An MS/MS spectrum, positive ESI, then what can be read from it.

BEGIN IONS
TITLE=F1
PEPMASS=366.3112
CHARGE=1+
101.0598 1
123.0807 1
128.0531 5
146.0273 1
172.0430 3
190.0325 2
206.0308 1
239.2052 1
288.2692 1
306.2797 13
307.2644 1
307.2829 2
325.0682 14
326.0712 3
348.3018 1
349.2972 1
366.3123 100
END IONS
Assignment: Ion formula C21H40N3O2+; adduct and structure open. A better scan would help confirm this. RT = 5.3 min

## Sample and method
Species: Pseudomonas sp. GV062
Acquired on: Q Exactive
Strain: Pseudomonas sp. GV062
Medium: R2A
Extract: methanol-water (1:1)
Method: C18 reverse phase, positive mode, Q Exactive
Material: culture supernatant
Data set: Populus trees 153 microbial isolates
